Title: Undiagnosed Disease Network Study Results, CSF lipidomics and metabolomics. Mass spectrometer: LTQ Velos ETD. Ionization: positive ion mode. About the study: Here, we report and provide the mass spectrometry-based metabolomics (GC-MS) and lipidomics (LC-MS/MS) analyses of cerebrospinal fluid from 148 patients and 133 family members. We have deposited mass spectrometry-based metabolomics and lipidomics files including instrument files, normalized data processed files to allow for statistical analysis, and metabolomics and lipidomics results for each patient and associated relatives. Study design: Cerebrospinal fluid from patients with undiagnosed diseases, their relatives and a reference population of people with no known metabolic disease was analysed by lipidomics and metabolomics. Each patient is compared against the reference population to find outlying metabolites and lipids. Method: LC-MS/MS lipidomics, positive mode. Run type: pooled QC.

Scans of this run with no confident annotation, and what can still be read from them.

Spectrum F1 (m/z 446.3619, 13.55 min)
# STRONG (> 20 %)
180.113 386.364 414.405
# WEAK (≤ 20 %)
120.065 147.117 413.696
Ion formula probably C28H48NO3+.

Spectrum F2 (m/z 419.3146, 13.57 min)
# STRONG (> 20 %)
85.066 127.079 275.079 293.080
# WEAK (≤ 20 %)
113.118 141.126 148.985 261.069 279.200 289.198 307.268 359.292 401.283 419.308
Ion formula C26H43O4+; adduct and structure open. A better scan would help confirm this. Much of the strong signal is not assigned to this ion.

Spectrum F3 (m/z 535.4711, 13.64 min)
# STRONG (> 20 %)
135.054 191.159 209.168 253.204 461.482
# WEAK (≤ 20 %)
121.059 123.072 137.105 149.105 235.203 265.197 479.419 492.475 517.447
Ion formula C34H63O4+; adduct and structure open. A better scan would help confirm this.

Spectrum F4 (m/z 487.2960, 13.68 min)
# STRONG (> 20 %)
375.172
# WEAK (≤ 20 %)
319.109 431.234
[M+H]+ of C29H43O4P; best candidate, uncertain: CC(C)(C)c1cc2c(c(C(C)(C)C)c1)OP(=O)(O)Oc1c(cc(C(C)(C)C)cc1C(C)(C)C)C2. Likely class: Organic phosphoric acids and derivatives. (p = 0.54).
Peak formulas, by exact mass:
- 319.109: C17H20O4P+
- 375.172: C21H28O4P+
- 431.234: C25H36O4P+ (C4H8 lost)
Candidates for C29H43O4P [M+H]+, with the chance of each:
- CC(C)(C)c1cc2c(c(C(C)(C)C)c1)OP(=O)(O)Oc1c(cc(C(C)(C)C)cc1C(C)(C)C)C2 0.54
- CC(C)(C)c1ccc2c(C(C)(C)C)c1Cc1c(C(C)(C)C)ccc(c1C(C)(C)C)OP(=O)(O)O2 0.04
- COP1(=O)Oc2c(cc(C(C)(C)C)cc2C(C)(C)C)-c2cc(C(C)(C)C)cc(C(C)(C)C)c2O1 0.04
- CC(C)(C)c1cc2c(c(C(C)(C)C)c1)Cc1c(cc(C(C)(C)C)cc1C(C)(C)C)OP(=O)(O)O2 0.04
- none of these 0.34

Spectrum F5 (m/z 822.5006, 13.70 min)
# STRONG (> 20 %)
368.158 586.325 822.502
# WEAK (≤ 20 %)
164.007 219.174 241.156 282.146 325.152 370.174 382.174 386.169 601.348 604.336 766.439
Ion C48H69N3NaO7+, likely [M+Na]+ of C48H69N3O7; structure open. (p = 0.89).
Peak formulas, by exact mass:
- 164.007: C4H3N3NaO3+
- 219.174: C15H23O+
- 241.156: C15H22NaO+
- 282.146: C16H21NNaO2+
- 325.152: C17H22N2NaO3+
- 368.158: C18H23N3NaO4+
- 370.174: C18H25N3NaO4+
- 382.174: C19H25N3NaO4+
- 386.169: C18H25N3NaO5+
- 601.348: C36H50NaO6+
- 766.439: C44H61N3NaO7+ (C4H8 lost)
- 822.502: C48H69N3NaO7+ (precursor)
Candidates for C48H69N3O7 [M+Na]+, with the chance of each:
- CC(C)(C)c1cc(Cn2c(=O)n(Cc3cc(C(C)(C)C)c(O)c(C(C)(C)C)c3)c(=O)n(Cc3cc(C(C)(C)C)c(O)c(C(C)(C)CO)c3)c2=O)cc(C(C)(C)C)c1O (in silico) 0.07
- CC(C)(C)c1cc(Cn2c(=O)n(Cc3cc(C(C)(C)C)c(O)c(C(C)(C)C)c3)c(=O)n(C(O)c3cc(C(C)(C)C)c(O)c(C(C)(C)C)c3)c2=O)cc(C(C)(C)C)c1O (in silico) 0.04
- CC(C)(C)c1cc(Cn2c(=O)n(Cc3cc(C(C)(C)C)c(O)c(C(C)(C)C)c3)c(=O)n(Cc3cc(C(C)(C)C)c(O)c(C(C)(C)C)c3O)c2=O)cc(C(C)(C)C)c1O (in silico) 0.04
- none of these 0.85

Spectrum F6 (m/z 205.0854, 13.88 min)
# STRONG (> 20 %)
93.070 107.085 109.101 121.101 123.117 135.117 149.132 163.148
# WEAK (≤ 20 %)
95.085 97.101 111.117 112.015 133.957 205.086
Ion formula C12H13O3+; adduct and structure open.

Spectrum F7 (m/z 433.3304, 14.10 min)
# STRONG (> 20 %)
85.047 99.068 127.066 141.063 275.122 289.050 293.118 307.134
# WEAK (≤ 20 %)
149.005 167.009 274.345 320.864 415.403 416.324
Ion formula C27H45O4+; adduct and structure open. A better scan would help confirm this. Much of the strong signal is not assigned to this ion.

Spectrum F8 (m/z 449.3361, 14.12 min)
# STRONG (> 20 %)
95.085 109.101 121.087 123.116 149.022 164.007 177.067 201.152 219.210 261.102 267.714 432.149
Ion formula probably C26H45N2O4+. A better scan would help confirm this.

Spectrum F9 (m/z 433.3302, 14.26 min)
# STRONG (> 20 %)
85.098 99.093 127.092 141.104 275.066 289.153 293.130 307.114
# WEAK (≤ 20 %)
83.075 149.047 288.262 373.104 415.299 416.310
Ion formula probably C27H45O4+. A better scan would help confirm this. Much of the strong signal is not assigned to this ion.

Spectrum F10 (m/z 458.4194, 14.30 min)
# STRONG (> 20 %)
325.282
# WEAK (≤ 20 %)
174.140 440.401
Ion formula probably C27H56NO4+. A better scan would help confirm this. Much of the strong signal is not assigned to this ion.

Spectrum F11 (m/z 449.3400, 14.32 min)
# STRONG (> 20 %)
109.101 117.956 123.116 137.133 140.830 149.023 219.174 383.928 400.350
Fragments with one fitting formula: 137.133 C10H17+, 123.116 C9H15+, 109.101 C8H13+. Formula: undetermined. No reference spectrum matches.

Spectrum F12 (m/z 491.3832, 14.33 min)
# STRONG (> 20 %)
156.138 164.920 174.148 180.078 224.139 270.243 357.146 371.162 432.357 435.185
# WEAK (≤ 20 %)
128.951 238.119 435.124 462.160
Fragments with one fitting formula: 174.148 C9H20NO2+, 156.138 C9H18NO+. Formula: undetermined. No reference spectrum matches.

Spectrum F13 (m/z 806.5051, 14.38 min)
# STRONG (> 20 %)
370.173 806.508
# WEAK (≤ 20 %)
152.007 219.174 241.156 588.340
Tentatively CC(C)Cc1cc(Cn2c(=O)n(Cc3cc(CC(C)C)c(O)c(C(C)(C)C)c3)c(=O)n(Cc3cc(CC(C)C)c(O)c(C(C)(C)C)c3)c2=O)cc(C(C)(C)C)c1O or a related isomer (C48H69N3O6, [M+Na]+). Likely class: Benzene and substituted derivatives. (p = 0.51).
Peak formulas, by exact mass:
- 152.007: C3H3N3NaO3+
- 219.174: C15H23O+
- 241.156: C15H22NaO+
- 370.173: C18H25N3NaO4+
- 806.508: C48H69N3NaO6+ (precursor)
Candidates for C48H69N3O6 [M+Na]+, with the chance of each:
- Irganox 3114, CC(C)(C)c1cc(Cn2c(=O)n(Cc3cc(C(C)(C)C)c(O)c(C(C)(C)C)c3)c(=O)n(Cc3cc(C(C)(C)C)c(O)c(C(C)(C)C)c3)c2=O)cc(C(C)(C)C)c1O 0.30
- CC(C)Cc1cc(Cn2c(=O)n(Cc3cc(CC(C)C)c(O)c(C(C)(C)C)c3)c(=O)n(Cc3cc(CC(C)C)c(O)c(C(C)(C)C)c3)c2=O)cc(C(C)(C)C)c1O 0.03
- none of these 0.67

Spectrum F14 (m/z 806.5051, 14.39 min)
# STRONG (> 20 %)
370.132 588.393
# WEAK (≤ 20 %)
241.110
Ion C48H69N3NaO6+, likely [M+Na]+ of C48H69N3O6; structure open. Likely class: Benzene and substituted derivatives. A better scan would help confirm this. (p = 0.75).
Candidates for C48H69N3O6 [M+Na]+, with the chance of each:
- Irganox 3114, CC(C)(C)c1cc(Cn2c(=O)n(Cc3cc(C(C)(C)C)c(O)c(C(C)(C)C)c3)c(=O)n(Cc3cc(C(C)(C)C)c(O)c(C(C)(C)C)c3)c2=O)cc(C(C)(C)C)c1O 0.30
- none of these 0.70

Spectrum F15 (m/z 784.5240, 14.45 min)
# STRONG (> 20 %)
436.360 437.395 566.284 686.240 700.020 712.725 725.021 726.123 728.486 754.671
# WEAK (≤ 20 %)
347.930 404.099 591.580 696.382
Ion formula probably C48H70N3O6+. This ion alone may not settle the call. Much of the strong signal is not assigned to this ion.

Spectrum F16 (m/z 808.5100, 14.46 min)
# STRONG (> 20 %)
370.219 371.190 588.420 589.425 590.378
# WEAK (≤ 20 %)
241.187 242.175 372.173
Ion formula probably C48H69N3NaO6+. The selected precursor is its M+2 isotope peak. (p = 0.56)

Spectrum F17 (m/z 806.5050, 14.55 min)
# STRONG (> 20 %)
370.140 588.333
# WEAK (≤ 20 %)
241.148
Ion C48H69N3NaO6+, likely [M+Na]+ of C48H69N3O6; structure open. Likely class: Benzene and substituted derivatives. A better scan would help confirm this. (p = 0.75).
Peak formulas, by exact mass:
- 588.333: C36H46NO6+
Candidates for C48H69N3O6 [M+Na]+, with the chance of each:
- Irganox 3114, CC(C)(C)c1cc(Cn2c(=O)n(Cc3cc(C(C)(C)C)c(O)c(C(C)(C)C)c3)c(=O)n(Cc3cc(C(C)(C)C)c(O)c(C(C)(C)C)c3)c2=O)cc(C(C)(C)C)c1O 0.30
- none of these 0.70

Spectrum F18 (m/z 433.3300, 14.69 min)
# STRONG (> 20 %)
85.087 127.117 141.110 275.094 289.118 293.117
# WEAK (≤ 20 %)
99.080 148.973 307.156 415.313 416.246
Ion formula probably C27H45O4+. A better scan would help confirm this. Much of the strong signal is not assigned to this ion.

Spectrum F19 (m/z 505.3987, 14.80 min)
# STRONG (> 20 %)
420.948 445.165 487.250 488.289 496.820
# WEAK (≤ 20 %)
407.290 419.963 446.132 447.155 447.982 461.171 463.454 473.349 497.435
Ion formula probably C30H53N2O4+. A better scan would help confirm this. Much of the strong signal is not assigned to this ion.

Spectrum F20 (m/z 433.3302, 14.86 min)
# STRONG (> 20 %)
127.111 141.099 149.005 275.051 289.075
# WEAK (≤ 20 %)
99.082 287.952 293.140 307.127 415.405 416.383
Ion formula probably C27H45O4+. A better scan would help confirm this. Much of the strong signal is not assigned to this ion.

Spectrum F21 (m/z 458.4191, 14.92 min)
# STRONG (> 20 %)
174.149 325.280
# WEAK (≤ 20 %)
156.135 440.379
Ion formula C27H56NO4+; adduct and structure open. A better scan would help confirm this.

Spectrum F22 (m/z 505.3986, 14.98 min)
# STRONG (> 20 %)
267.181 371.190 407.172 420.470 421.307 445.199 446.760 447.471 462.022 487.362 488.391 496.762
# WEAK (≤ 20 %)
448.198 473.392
Ion formula probably C30H53N2O4+. A better scan would help confirm this. Much of the strong signal is not assigned to this ion.

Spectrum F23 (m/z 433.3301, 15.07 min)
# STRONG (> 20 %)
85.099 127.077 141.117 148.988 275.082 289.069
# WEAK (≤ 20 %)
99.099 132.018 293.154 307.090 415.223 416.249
Ion formula probably C27H45O4+. A better scan would help confirm this. Much of the strong signal is not assigned to this ion.

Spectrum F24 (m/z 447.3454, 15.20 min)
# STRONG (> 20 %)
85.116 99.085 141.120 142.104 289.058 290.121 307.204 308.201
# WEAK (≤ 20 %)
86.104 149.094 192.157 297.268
Ion formula C28H47O4+; adduct and structure open. A better scan would help confirm this. Much of the strong signal is not assigned to this ion.

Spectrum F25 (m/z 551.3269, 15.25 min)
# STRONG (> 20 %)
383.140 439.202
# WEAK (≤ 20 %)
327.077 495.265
[M+H]+ of C34H47O4P; best candidate, uncertain: bis(2,4-ditert-butylphenyl) phenyl phosphate, CC(C)(C)c1ccc(OP(=O)(Oc2ccccc2)Oc2ccc(C(C)(C)C)cc2C(C)(C)C)c(C(C)(C)C)c1. Likely class: Organic phosphoric acids and derivatives. (p = 0.55).
Peak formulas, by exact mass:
- 383.140: C22H24O4P+
- 439.202: C26H32O4P+
- 495.265: C30H40O4P+ (C4H8 lost)
Candidates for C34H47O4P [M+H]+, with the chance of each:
- bis(2,4-ditert-butylphenyl) phenyl phosphate, CC(C)(C)c1ccc(OP(=O)(Oc2ccccc2)Oc2ccc(C(C)(C)C)cc2C(C)(C)C)c(C(C)(C)C)c1 0.55
- none of these 0.45

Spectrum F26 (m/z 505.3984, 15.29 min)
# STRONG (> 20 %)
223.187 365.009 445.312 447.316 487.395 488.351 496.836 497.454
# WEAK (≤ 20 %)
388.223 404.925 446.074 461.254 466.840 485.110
Ion formula probably C30H53N2O4+. A better scan would help confirm this. Much of the strong signal is not assigned to this ion.

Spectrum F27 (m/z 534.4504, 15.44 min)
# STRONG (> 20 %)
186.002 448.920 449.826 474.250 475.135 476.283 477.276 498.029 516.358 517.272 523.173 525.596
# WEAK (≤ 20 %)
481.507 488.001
Ion formula probably C33H60NO4+. A better scan would help confirm this. Much of the strong signal is not assigned to this ion.

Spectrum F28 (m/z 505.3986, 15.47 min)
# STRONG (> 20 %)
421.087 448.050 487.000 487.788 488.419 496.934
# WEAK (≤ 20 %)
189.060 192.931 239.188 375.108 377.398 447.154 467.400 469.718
Ion formula probably C30H53N2O4+. A better scan would help confirm this. Much of the strong signal is not assigned to this ion.

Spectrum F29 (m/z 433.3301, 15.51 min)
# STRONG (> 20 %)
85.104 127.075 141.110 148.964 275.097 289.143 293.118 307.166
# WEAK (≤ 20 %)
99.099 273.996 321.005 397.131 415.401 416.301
Ion formula probably C27H45O4+. A better scan would help confirm this. Much of the strong signal is not assigned to this ion.
